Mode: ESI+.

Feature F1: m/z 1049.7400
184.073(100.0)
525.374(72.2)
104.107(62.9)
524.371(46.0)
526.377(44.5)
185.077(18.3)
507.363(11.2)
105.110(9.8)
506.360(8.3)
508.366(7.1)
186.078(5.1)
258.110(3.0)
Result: Tentative composition C52H109N2O14P2+. What was isolated is the M+2 isotope of that ion. Observed at 9.0 min.

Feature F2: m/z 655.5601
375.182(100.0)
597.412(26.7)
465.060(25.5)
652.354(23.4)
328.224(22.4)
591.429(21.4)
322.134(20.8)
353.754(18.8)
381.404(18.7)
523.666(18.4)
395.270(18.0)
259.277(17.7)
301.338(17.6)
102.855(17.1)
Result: Tentative composition C38H75N2O6+. This scan alone may not settle the call. Observed at 8.8 min.

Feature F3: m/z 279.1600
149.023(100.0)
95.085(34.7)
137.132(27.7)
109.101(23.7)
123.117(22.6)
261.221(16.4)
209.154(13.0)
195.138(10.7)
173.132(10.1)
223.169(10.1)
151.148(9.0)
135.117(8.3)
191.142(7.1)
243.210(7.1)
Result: Ion C16H23O4+, likely [M+H]+ of C16H22O4; structure open. Observed at 8.6 min.
Chance of each structure for C16H22O4 [M+H]+: 0.30 Dibutyl phthalate, CCCCOC(=O)c1ccccc1C(=O)OCCCC | 0.10 Diisobutyl phthalate, CC(C)COC(=O)c1ccccc1C(=O)OCC(C)C | 0.04 MEHP, CCCCC(CC)COC(=O)c1ccccc1C(=O)O | 0.56 other
Assigned peaks: 95.085 C7H11+ | 109.101 C8H13+ | 123.117 C9H15+ | 135.117 C10H15+ | 137.132 C10H17+ | 149.023 C8H5O3+ | 151.148 C11H19+ | 173.132 C13H17+ | 191.142 C13H19O+ | 195.138 C12H19O2+ | 209.154 C13H21O2+ | 223.169 C14H23O2+

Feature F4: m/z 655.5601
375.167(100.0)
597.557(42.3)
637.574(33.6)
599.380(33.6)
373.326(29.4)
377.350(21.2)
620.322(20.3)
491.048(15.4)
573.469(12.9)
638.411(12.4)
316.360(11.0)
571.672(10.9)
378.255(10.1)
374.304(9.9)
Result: Tentative composition C38H75N2O6+. This scan alone may not settle the call. Observed at 8.8 min.

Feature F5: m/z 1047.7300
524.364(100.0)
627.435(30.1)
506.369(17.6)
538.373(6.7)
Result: The ion is C52H109N2O14P2+. This ion alone may not settle the call. Much of the strong signal is not assigned to this ion. Observed at 9.0 min.

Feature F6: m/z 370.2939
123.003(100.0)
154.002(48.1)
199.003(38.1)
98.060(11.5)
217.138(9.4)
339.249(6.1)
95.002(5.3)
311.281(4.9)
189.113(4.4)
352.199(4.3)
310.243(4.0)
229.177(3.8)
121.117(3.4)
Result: Tentative composition C21H40NO4+. Much of the strong signal is not assigned to this ion. Observed at 8.6 min.

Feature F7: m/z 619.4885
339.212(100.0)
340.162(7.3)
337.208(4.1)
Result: Tentative composition C36H68NaO6+. This scan alone may not settle the call. Observed at 8.5 min.
Assigned peaks: 339.212 C17H32NaO5+

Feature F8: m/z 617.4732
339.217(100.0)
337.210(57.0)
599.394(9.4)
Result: Tentative composition C36H66NaO6+. Observed at 8.4 min.
Assigned peaks: 339.217 C19H31O5+

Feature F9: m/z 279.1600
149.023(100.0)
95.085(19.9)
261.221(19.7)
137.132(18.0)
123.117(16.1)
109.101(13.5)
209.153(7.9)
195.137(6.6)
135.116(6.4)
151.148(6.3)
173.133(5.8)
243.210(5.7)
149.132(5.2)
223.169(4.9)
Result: Ion C16H23O4+, likely [M+H]+ of C16H22O4; structure open. Observed at 8.8 min.
Chance of each structure for C16H22O4 [M+H]+: 0.30 Dibutyl phthalate, CCCCOC(=O)c1ccccc1C(=O)OCCCC | 0.10 Diisobutyl phthalate, CC(C)COC(=O)c1ccccc1C(=O)OCC(C)C | 0.04 MEHP, CCCCC(CC)COC(=O)c1ccccc1C(=O)O | 0.56 other
Assigned peaks: 95.085 C7H11+ | 109.101 C8H13+ | 123.117 C9H15+ | 135.116 C10H15+ | 137.132 C10H17+ | 149.023 C8H5O3+ | 149.132 C11H17+ | 151.148 C11H19+ | 173.133 C13H17+ | 195.137 C12H19O2+ | 209.153 C13H21O2+ | 223.169 C14H23O2+

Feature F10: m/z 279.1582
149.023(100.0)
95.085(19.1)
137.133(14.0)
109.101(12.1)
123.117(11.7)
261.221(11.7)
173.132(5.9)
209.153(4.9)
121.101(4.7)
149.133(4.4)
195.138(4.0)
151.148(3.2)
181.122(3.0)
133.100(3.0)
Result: Ion C16H23O4+, likely [M+H]+ of C16H22O4; structure open. Class: Benzene and substituted derivatives. Observed at 9.1 min.
Chance of each structure for C16H22O4 [M+H]+: 0.30 Dibutyl phthalate, CCCCOC(=O)c1ccccc1C(=O)OCCCC | 0.10 Diisobutyl phthalate, CC(C)COC(=O)c1ccccc1C(=O)OCC(C)C | 0.04 MEHP, CCCCC(CC)COC(=O)c1ccccc1C(=O)O | 0.56 other
Assigned peaks: 95.085 C7H11+ | 109.101 C8H13+ | 121.101 C9H13+ | 123.117 C9H15+ | 137.133 C10H17+ | 149.023 C8H5O3+ | 149.133 C11H17+ | 173.132 C13H17+ | 209.153 C13H21O2+

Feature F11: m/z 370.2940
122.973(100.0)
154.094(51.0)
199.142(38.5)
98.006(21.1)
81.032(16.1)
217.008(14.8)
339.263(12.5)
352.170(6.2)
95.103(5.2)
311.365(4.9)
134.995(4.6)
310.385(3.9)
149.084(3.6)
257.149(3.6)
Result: Tentative composition C21H40NO4+. This scan alone may not settle the call. Much of the strong signal is not assigned to this ion. Observed at 8.8 min.

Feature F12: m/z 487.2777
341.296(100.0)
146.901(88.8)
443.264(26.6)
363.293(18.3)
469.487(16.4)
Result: Tentative composition C23H45NaO7P+. This scan alone may not settle the call. Observed at 9.1 min.

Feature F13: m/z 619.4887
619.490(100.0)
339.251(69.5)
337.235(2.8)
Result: Tentative composition C36H68NaO6+. Observed at 8.6 min.
Assigned peaks: 339.251 C18H36NaO4+ | 619.490 C36H68NaO6+ precursor

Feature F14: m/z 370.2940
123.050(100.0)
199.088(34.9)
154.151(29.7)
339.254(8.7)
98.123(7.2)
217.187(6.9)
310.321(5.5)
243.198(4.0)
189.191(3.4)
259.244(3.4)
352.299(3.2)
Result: Tentative composition C21H40NO4+. This scan alone may not settle the call. Much of the strong signal is not assigned to this ion. Observed at 8.5 min.

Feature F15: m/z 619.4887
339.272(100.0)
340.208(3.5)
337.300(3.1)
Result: Tentative composition C36H68NaO6+. This scan alone may not settle the call. Much of the strong signal is not assigned to this ion. Observed at 8.7 min.

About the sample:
Organism or sample type: Homo sapiens
Instrument: LTQ Velos ETD
Method: LC-MS/MS lipidomics positive mode
Material: blood plasma
Clinical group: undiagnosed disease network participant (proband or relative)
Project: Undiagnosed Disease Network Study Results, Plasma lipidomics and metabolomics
